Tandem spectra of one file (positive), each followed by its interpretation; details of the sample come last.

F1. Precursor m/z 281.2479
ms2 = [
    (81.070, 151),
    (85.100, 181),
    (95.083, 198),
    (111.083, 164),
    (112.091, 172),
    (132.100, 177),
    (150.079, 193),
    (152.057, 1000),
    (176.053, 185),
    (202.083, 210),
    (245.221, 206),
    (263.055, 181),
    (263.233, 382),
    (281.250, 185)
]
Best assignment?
Ion formula probably C18H33O2+. Some main peaks are unassigned, so the spectrum may be mixed. Elutes at 0.5 min.

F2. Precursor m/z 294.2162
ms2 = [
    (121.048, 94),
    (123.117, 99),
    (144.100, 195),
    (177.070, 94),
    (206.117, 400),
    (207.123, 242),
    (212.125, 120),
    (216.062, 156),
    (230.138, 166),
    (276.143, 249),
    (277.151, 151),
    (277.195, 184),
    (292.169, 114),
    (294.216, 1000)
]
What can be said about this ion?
Small ions: 123.117 C9H15+. No confident formula. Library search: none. Elutes at 0.7 min.

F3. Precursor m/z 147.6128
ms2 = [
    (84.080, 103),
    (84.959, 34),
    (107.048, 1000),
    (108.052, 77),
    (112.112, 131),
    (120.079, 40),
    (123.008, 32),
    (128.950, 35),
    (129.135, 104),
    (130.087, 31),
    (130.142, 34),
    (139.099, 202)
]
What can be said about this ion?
No confident formula. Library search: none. Elutes at 1.0 min.

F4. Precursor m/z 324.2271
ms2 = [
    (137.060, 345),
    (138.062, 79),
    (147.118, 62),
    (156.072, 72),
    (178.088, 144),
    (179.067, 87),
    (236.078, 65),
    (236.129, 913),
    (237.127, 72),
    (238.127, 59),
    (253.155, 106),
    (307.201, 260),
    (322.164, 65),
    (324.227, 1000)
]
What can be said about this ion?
Losses from the precursor: NH3 to 307.201. Formula candidates: C17H30N3O3+ 0.93. The first would be C17H29N3O3 as [M+H]+. Assuming C17H30N3O3+: fragments: 307.201 C17H27N2O3+, 253.155 C13H21N2O3+, 236.129 C13H18NO3+, 178.088 C10H12NO2+, 147.118 C11H15+, 137.060 C8H9O2+. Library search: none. Elutes at 1.6 min.

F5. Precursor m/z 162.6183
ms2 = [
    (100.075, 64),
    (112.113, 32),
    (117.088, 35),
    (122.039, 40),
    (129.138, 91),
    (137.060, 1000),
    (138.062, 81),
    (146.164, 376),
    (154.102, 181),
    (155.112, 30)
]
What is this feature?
No confident formula. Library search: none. Elutes at 1.6 min.

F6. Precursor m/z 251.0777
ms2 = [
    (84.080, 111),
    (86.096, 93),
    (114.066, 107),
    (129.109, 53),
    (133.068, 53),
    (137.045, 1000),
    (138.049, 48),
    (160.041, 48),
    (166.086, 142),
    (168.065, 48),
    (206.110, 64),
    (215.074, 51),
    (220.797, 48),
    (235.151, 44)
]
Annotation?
Small ions: 86.096 C5H12N+, 84.080 C5H10N+. No confident formula. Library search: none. Elutes at 1.7 min.

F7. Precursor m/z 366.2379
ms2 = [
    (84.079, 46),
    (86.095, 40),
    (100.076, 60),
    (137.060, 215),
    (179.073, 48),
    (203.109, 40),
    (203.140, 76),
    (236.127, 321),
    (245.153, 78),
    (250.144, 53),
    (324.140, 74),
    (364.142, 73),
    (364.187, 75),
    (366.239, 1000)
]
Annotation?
Ion C19H32N3O4+, likely [M+H]+ of C19H31N3O4; structure open. This scan alone may not settle the call. Elutes at 2.0 min.
Fragment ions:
m/z 86.095 C5H12N+
m/z 100.076 C5H10NO+
m/z 137.060 C8H9O2+
m/z 203.109 C13H15O2+ (C6H17N3O2 lost)
m/z 203.140 C9H19N2O3+ (C10H13NO lost)
m/z 236.127 C13H18NO3+ (C6H14N2O lost)
m/z 245.153 C16H21O2+ (C3H11N3O2 lost)
m/z 250.144 C14H20NO3+ (C5H12N2O lost)
m/z 366.239 C19H32N3O4+ precursor

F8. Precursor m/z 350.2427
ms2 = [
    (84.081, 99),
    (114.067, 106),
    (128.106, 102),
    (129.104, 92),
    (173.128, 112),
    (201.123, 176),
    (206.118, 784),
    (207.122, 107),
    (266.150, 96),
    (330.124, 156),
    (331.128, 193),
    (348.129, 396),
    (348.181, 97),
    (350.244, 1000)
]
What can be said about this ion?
Small ions: 129.104 C6H13N2O+, 84.081 C5H10N+. No confident formula. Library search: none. Elutes at 2.1 min.

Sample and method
Sample origin: Mus musculus
Acquired on: maXis
Study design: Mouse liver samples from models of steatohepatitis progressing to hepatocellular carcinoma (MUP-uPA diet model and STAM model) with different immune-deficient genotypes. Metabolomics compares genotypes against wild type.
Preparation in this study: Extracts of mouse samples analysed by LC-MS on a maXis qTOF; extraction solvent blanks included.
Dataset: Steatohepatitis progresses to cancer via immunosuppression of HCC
Keywords: HCC, NAFLD, NASH
Repository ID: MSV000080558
